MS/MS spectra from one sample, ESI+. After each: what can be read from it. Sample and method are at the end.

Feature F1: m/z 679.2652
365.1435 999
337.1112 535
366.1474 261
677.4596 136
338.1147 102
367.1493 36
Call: Candidate ion formulas, none certain: C33H43O15+ 0.15. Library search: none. tR 440 s.

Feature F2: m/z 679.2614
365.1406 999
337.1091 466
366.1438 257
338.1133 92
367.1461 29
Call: Candidate ion formulas, none certain: C33H43O15+ 0.41. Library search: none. tR 503 s.

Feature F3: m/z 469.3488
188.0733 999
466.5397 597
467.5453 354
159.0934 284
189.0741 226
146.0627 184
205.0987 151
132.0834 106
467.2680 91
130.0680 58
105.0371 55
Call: Best ion formula, uncertain: C29H45N2O3+. A better scan would help confirm this. Much of the strong signal is not assigned to this ion. tR 496 s.

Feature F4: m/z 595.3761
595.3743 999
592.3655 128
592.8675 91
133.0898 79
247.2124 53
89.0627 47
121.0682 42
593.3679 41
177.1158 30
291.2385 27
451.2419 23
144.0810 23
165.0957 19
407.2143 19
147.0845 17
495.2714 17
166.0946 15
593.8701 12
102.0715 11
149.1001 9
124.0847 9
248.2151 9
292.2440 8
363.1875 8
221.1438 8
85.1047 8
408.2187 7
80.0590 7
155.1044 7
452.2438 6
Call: Best ion formula, uncertain: C31H56NaO9+. A better scan would help confirm this. tR 421 s.

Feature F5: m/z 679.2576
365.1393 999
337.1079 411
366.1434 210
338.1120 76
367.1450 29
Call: Candidate ion formulas, none certain: C33H43O15+ 0.35; C31H44NaO15+ 0.08. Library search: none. tR 535 s.

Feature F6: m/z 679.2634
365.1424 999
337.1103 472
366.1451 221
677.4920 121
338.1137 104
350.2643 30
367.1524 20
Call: Candidate ion formulas, none certain: C33H43O15+ 0.28. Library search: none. tR 472 s.

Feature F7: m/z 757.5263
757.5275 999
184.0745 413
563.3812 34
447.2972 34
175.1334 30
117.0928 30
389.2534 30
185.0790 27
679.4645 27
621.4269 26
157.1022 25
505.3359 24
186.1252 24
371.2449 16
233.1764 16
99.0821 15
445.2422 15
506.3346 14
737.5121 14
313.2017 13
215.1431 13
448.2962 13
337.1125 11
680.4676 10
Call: Best ion formula, uncertain: C42H75N2NaO6P+. Another ion of the same compound would help confirm this. Confidence 0.88. tR 563 s.
Fragment ions: 757.5275 = precursor; 186.1252 = C11H17NNa+; 175.1334 = C9H19O3+; 157.1022 = C12H13+; 117.0928 = C6H13O2+

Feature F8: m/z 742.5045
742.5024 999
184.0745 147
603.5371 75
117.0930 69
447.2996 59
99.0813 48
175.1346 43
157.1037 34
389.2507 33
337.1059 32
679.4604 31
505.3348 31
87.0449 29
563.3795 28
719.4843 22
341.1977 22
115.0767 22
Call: Low-mass fragments fit 117.0930 C6H13O2+, 87.0449 C4H7O2+. No confident formula. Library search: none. tR 573 s.

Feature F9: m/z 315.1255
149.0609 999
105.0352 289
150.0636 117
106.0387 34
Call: [M+H]+ of C18H18O5; probably Diethylene glycol dibenzoate, O=C(OCCOCCOC(=O)c1ccccc1)c1ccccc1 or a near isomer. Confidence 0.89. tR 543 s.
Structure candidates for C18H18O5 [M+H]+, most likely first: Diethylene glycol dibenzoate, O=C(OCCOCCOC(=O)c1ccccc1)c1ccccc1, p=0.45; other, p=0.55
Fragment ions: 149.0609 = C9H9O2+; 105.0352 = C7H5O+

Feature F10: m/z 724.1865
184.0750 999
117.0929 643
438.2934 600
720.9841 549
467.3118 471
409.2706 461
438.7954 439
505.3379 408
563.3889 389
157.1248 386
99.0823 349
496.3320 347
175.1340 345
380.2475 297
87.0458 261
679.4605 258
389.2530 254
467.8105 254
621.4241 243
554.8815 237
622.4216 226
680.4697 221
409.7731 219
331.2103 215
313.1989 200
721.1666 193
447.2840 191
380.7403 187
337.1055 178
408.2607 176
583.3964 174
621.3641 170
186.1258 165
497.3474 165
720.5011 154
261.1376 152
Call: Low-mass fragments fit 117.0929 C6H13O2+, 99.0823 C6H11O+, 87.0458 C4H7O2+. No confident formula. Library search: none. tR 572 s.

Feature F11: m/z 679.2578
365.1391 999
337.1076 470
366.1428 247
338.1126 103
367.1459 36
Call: Candidate ion formulas, none certain: C33H43O15+ 0.34; C31H44NaO15+ 0.10. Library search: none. tR 537 s.

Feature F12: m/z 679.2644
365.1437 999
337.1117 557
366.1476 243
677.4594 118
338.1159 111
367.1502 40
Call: Candidate ion formulas, none certain: C33H43O15+ 0.30. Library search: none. tR 438 s.

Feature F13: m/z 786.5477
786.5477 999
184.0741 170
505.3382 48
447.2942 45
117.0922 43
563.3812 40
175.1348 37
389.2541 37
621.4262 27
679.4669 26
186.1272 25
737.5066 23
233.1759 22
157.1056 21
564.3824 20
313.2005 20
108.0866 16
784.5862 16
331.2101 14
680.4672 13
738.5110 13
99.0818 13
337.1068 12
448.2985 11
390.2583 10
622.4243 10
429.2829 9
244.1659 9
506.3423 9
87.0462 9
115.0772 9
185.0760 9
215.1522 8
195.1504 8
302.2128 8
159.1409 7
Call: Best ion formula, uncertain: C44H78NNaO7P+. Another ion of the same compound would help confirm this. Confidence 0.72. tR 576 s.
Fragment ions: 786.5477 = precursor; 244.1659 = C14H23NNaO+; 233.1759 = C12H25O4+; 175.1348 = C9H19O3+; 117.0922 = C6H13O2+; 115.0772 = C6H11O2+; 99.0818 = C6H11O+

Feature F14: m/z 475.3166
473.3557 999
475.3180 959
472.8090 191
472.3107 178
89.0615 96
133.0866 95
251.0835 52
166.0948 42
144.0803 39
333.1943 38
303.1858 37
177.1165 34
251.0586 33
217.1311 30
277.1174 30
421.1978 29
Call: Best ion formula, uncertain: C27H43N2O5+. This spectrum alone may not be enough to confirm it. Much of the strong signal is not assigned to this ion. tR 436 s.

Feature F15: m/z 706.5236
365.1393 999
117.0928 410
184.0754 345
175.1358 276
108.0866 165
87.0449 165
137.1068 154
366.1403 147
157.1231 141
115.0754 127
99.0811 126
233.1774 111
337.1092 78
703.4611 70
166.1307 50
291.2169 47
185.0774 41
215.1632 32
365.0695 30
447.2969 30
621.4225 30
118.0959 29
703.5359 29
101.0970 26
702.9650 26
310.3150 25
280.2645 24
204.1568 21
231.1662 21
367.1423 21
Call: Low-mass fragments fit 117.0928 C6H13O2+, 87.0449 C4H7O2+. No confident formula. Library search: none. tR 552 s.

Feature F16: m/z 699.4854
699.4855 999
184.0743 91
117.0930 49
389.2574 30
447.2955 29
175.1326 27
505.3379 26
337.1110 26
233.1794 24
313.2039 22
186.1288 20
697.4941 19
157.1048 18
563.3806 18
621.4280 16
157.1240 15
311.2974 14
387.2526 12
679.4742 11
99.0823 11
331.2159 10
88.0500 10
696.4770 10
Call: Losses from the precursor: HF to 679.4742. Low-mass fragments fit 157.1240 C9H17O2+, 99.0823 C6H11O+. No confident formula. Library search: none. tR 539 s.

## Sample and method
Organism or sample type: Homo sapiens
Mass spectrometer: maXis
Preparation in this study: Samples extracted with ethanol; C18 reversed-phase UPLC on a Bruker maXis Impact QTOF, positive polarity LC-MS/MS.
Method: C18 RP-UPLC maXis Impact positive mode
Clinical group: healthy late preterm infant
Material: feces
